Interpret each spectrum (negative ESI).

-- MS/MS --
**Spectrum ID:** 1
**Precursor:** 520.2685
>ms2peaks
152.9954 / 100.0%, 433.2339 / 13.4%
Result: The ion is C24H43NO9P-. Likely class: Glycerophospholipids. Estimated probability 1.00. RT 7.2 min. CE 30.
Peaks:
433.2339 C21H38O7P-
152.9954 C3H6O5P-

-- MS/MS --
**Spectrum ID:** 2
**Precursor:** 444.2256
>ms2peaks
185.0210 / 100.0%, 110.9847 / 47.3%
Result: Tentative composition C22H36O7P-. What was isolated is the M+1 isotope of that ion. Estimated probability 0.72. RT 7.3 min. CE 30.

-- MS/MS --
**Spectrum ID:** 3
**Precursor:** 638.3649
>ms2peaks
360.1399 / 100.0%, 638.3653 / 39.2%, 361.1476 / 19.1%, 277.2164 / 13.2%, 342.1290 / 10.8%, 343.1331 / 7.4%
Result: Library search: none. Formula candidates: C44H48NO3-, score 0.37. RT 7.3 min. CE 30.

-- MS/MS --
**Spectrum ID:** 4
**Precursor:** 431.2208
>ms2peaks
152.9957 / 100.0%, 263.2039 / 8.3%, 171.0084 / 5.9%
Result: Likely formula C21H37O7P ([M-H]-, ion C21H36O7P-). Likely class: Glycerophospholipids. Estimated probability 0.99. RT 7.3 min. CE 30.
Peaks:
152.9957 C3H6O5P-

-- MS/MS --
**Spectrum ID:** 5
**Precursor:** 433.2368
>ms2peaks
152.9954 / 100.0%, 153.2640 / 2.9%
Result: Tentatively the lipid LPA 18:2 (C21H39O7P, [M-H]-). A better scan would help confirm this. Estimated probability 0.67. RT 7.3 min. CE 30.
Peaks:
152.9954 C3H6O5P-

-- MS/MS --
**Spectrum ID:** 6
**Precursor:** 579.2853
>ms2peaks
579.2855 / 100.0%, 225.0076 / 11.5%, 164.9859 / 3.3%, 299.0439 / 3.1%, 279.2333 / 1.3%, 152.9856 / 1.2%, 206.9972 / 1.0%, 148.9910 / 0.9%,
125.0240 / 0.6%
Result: Probably SQMG 18:2, C27H48O11S, as [M-H]-. Estimated probability 0.73. RT 7.3 min. CE 30.
Peaks:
579.2855 precursor
299.0439 C9H15O9S-
279.2333 C18H31O2-
225.0076 C6H9O7S-
206.9972 C6H7O6S-
164.9859 C4H5O5S-
152.9856 C3H5O5S-
148.9910 C4H5O4S-
125.0240 C6H5O3-

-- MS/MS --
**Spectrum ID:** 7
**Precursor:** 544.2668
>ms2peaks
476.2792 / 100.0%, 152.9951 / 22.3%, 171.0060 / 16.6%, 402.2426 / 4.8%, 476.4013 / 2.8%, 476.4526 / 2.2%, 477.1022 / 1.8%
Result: Tentatively GP-NAE 18:2, CCCCCC=CCC=CCCCCCCCC(=O)NCCOP(=O)(O)OCC(O)CO or a related isomer (C23H44NO7P, [M-H+HCOONa]-). Likely class: Glycerophospholipids. This ion alone may not settle the call. Estimated probability 0.53. RT 7.3 min. CE 30.
Peaks:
476.2792 C23H43NO7P-

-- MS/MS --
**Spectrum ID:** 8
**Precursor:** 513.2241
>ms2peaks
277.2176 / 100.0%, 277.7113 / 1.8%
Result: Likely formula C22H39O7P ([M-H+HCOONa]-, ion C23H39NaO9P-). Likely class: Glycerophospholipids. This ion alone may not settle the call. Estimated probability 0.91. RT 7.3 min. CE 30.
Peaks:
277.2176 C18H29O2-

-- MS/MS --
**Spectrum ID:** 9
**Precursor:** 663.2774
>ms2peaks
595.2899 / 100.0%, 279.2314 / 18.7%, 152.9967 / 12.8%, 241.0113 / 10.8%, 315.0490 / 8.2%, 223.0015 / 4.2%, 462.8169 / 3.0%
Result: Probably LPI 18:2, C27H49O12P, as [M-H+HCOONa]-. This ion alone may not settle the call. Estimated probability 0.88. RT 7.3 min. CE 30.
Peaks:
595.2899 C27H48O12P-
279.2314 C18H31O2-

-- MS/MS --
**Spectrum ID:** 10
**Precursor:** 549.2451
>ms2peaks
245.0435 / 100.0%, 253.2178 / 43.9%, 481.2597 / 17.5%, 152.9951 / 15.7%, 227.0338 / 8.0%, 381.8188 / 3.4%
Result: Probably LPA 18:1, C21H41O7P, as [M+CF3COO]-. This ion alone may not settle the call. Estimated probability 0.80. RT 7.3 min. CE 30.
Peaks:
253.2178 C16H29O2-

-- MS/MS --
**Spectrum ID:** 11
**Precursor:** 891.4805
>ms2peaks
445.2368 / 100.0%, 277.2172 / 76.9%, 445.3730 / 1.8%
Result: The ion is C44H77O14P2-. Likely class: Glycerophospholipids. This ion alone may not settle the call. Estimated probability 0.96. RT 7.4 min. CE 30.
Peaks:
277.2172 C18H29O2-

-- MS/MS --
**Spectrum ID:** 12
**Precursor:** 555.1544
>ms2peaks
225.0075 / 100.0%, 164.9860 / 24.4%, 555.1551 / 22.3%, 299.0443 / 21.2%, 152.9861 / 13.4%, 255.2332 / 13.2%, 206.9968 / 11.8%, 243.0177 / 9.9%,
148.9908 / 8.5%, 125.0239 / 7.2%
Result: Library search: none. Formula candidates: C25H31O12S-, score 0.21. The spectrum may be mixed. RT 7.4 min. CE 30.

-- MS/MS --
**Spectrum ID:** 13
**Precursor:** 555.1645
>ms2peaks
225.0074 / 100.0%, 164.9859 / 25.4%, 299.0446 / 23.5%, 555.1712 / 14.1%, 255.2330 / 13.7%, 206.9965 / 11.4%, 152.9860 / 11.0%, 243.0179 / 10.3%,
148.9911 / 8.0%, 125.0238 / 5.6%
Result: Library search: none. Formula candidates: C24H31N2O11S-, score 0.11. The spectrum may be mixed. RT 7.4 min. CE 30.

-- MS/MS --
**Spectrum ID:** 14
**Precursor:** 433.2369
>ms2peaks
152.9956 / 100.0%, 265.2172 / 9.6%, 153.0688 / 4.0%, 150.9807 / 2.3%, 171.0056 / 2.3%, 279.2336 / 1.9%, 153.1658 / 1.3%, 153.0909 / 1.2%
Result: Probably LPA 18:2, C21H39O7P, as [M-H]-. Estimated probability 0.83. RT 7.5 min. CE 30.
Peaks:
265.2172 C17H29O2-
152.9956 C3H6O5P-

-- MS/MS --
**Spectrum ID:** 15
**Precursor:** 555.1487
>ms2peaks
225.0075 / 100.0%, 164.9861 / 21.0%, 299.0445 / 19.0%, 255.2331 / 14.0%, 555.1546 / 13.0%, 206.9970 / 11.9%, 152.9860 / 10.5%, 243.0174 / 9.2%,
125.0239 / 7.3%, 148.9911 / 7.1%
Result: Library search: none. Formula candidates: C24H31N2O9S2-, score 0.17. The spectrum may be mixed. RT 7.5 min. CE 30.

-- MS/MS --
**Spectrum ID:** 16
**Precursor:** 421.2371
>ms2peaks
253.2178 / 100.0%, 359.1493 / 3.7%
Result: Likely formula C20H39O7P ([M-H]-, ion C20H38O7P-). Likely class: Glycerophospholipids. A better scan would help confirm this. Estimated probability 0.90. RT 7.5 min. CE 30.
Candidates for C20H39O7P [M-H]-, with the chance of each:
CCCCCCC=CCCCCCCCC(=O)OCC(O)COP(=O)(O)OC (in silico): 16%
CCCCCCC=CCCCCCCCC(=O)OC(CO)COP(=O)(O)OC (in silico): 3%
other: 81%
Peaks:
253.2178 C16H29O2-

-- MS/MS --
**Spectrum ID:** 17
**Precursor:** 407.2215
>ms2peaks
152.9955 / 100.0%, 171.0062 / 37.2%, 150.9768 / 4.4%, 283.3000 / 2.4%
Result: Probably LPA 16:1, C19H37O7P, as [M-H]-. Estimated probability 0.83. RT 7.5 min. CE 30.
Peaks:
171.0062 C3H8O6P-
152.9955 C3H6O5P-

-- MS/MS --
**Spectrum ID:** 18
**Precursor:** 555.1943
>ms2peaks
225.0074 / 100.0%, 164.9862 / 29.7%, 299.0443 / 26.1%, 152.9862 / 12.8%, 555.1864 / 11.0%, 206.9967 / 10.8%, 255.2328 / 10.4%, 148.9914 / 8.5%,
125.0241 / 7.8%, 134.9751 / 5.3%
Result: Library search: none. Formula candidates: C25H36N2O8PS-, score 0.42. Low-mass fragments fit 125.0241 C6H5O3-. The spectrum may be mixed. RT 7.6 min. CE 30.

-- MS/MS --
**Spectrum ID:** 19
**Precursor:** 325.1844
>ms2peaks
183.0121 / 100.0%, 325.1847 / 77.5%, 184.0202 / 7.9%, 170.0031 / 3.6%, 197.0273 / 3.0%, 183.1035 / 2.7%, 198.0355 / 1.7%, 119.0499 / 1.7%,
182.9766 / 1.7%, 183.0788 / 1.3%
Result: Tentatively 4-dodecan-6-ylbenzenesulfonic acid, CCCCCCC(CCCCC)c1ccc(S(=O)(=O)O)cc1 or a related isomer (C18H30O3S, [M-H]-). Likely class: Benzene and substituted derivatives. Estimated probability 0.52. RT 7.6 min. CE 30.
Candidates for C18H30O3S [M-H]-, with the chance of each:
4-dodecan-3-ylbenzenesulfonic acid, CCCCCCCCCC(CC)c1ccc(S(=O)(=O)O)cc1: 30%
4-dodecan-2-ylbenzenesulfonic acid, CCCCCCCCCCC(C)c1ccc(S(=O)(=O)O)cc1: 9%
4-dodecan-6-ylbenzenesulfonic acid, CCCCCCC(CCCCC)c1ccc(S(=O)(=O)O)cc1: 3%
4-(4,6,8-trimethylnonan-3-yl)benzenesulfonic acid, CCC(c1ccc(S(=O)(=O)O)cc1)C(C)CC(C)CC(C)C: 3%
other: 55%
Peaks:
325.1847 precursor
183.0121 C8H7O3S-

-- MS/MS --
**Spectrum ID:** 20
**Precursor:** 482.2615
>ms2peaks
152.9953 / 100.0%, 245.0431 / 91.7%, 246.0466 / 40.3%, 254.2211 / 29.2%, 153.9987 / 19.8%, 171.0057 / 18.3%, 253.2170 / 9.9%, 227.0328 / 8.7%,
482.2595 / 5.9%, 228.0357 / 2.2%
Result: Probably LPG 16:1, C22H43O9P, as [M-H]-. What was isolated is the M+1 isotope of that ion. Estimated probability 0.70. RT 7.6 min. CE 30.

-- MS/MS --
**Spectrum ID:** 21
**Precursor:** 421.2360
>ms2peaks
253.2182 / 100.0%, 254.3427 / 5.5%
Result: The ion is C20H38O7P-. A better scan would help confirm this. RT 7.7 min. CE 30.

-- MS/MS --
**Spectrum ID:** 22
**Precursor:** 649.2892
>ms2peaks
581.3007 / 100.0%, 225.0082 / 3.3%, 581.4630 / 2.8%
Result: Tentatively the lipid SQMG 18:1 (C27H50O11S, [M-H+HCOONa]-). This ion alone may not settle the call. Estimated probability 0.54. RT 7.7 min. CE 30.
Peaks:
581.3007 C27H49O11S-

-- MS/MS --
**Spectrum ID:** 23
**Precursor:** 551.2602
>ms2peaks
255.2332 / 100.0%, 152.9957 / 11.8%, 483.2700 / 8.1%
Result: Probably LPG 16:0, C22H45O9P, as [M-H+HCOONa]-. This ion alone may not settle the call. Estimated probability 0.72. RT 7.7 min. CE 30.
Peaks:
255.2332 C16H31O2-

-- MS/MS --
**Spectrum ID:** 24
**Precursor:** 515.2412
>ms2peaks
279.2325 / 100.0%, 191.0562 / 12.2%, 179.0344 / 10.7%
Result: Likely formula C22H41O7P ([M-H+HCOONa]-, ion C23H41NaO9P-). This ion alone may not settle the call. Estimated probability 0.74. RT 7.8 min. CE 30.
Peaks:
279.2325 C18H31O2-
191.0562 C7H11O6-
179.0344 C9H7O4-

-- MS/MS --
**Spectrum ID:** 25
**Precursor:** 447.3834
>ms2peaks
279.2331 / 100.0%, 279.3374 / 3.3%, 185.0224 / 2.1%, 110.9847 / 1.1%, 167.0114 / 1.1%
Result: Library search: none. Formula candidates: C29H51O3-, score 0.29. The spectrum may be mixed. RT 7.8 min. CE 30.

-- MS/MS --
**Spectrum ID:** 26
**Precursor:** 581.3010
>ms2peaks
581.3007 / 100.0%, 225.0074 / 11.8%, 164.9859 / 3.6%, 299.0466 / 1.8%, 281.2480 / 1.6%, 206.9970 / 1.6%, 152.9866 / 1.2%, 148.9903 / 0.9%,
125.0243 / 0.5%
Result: Tentatively the lipid SQMG 18:1 (C27H50O11S, [M-H]-). Estimated probability 0.59. RT 7.8 min. CE 30.
Peaks:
581.3007 precursor
281.2480 C18H33O2-
225.0074 C6H9O7S-
206.9970 C6H7O6S-
164.9859 C4H5O5S-
152.9866 C3H5O5S-
148.9903 C4H5O4S-
125.0243 C6H5O3-

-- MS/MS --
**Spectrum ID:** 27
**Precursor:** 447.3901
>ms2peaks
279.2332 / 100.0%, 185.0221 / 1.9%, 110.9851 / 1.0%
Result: Likely multiply charged ion. This ion alone may not settle the call. Estimated probability 0.90. The spectrum may be mixed. RT 7.9 min. CE 30.

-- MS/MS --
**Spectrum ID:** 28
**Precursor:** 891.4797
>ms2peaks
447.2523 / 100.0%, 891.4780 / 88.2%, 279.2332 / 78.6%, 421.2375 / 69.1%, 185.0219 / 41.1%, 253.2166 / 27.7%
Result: Tentative composition C44H77O14P2-. This ion alone may not settle the call. Estimated probability 0.61. RT 7.9 min. CE 30.
Peaks:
891.4780 precursor
421.2375 C27H33O4-
279.2332 C18H31O2-
253.2166 C16H29O2-
185.0219 C4H10O6P-

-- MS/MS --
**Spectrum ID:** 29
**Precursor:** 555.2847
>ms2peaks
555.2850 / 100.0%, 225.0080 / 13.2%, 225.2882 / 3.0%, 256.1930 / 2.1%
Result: Tentatively the lipid SQMG 16:0 (C25H48O11S, [M-H]-). A better scan would help confirm this. Estimated probability 0.67. RT 7.9 min. CE 30.
Peaks:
555.2850 precursor
225.0080 C6H9O7S-

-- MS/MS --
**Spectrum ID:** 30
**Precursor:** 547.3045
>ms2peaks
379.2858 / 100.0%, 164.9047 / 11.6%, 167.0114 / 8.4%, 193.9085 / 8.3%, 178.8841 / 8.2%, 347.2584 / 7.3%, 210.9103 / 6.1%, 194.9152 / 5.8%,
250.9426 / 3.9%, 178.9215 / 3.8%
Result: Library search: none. Formula candidates: C27H48O9P-, score 0.44. The spectrum may be mixed. RT 7.9 min. CE 30.

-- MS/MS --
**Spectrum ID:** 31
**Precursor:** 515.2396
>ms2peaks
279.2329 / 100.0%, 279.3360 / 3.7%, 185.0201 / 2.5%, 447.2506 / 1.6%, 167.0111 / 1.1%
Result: Likely formula C22H41O7P ([M-H+HCOONa]-, ion C23H41NaO9P-). This ion alone may not settle the call. Estimated probability 0.75. RT 7.9 min. CE 30.
Peaks:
279.2329 C18H31O2-

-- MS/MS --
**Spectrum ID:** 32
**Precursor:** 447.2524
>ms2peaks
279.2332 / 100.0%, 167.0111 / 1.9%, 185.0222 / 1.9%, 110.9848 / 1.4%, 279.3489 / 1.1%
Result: Tentatively CCCCCC=CCC=CCCCCCCCC(=O)OCC(O)COP(=O)(O)OC or a related isomer (C22H41O7P, [M-H]-). Likely class: Glycerophospholipids. Estimated probability 0.56. RT 8.0 min. CE 30.
Candidates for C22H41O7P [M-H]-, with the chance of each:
CCCCCC=CCC=CCCCCCCCC(=O)OCC(O)COP(=O)(O)OC: 56%
CCCCCC=CCC=CCCCCCCCC(=O)OC(CO)COP(=O)(O)OC (in silico): 6%
other: 38%
Peaks:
279.2332 C18H31O2-

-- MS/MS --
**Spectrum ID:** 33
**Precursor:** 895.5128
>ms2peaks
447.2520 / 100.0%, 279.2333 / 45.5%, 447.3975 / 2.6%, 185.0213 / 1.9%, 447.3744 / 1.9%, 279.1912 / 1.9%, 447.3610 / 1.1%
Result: Tentative composition C44H81O14P2-. Estimated probability 0.60. RT 8.0 min. CE 30.
Peaks:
279.2333 C18H31O2-

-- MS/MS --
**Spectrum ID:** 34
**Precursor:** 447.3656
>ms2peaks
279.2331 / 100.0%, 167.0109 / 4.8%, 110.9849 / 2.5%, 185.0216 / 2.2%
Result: Likely multiply charged ion. This ion alone may not settle the call. Estimated probability 0.90. The spectrum may be mixed. RT 8.0 min. CE 30.

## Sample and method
Species: Ipomoea batatas
Instrument: Shimadzu LCMS-9030
Study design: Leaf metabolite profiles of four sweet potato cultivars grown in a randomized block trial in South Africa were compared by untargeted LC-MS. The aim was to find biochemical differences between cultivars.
Strain: Jane
Extract: 80% methanol
Method: reversed-phase C18, negative mode, Shimadzu LCMS-9030 qTOF
Material: leaves
This injection: chromatography: Reversed phase; Shim pack Velox C18 (100 x 2.1 mm, 2.7 um)
Study: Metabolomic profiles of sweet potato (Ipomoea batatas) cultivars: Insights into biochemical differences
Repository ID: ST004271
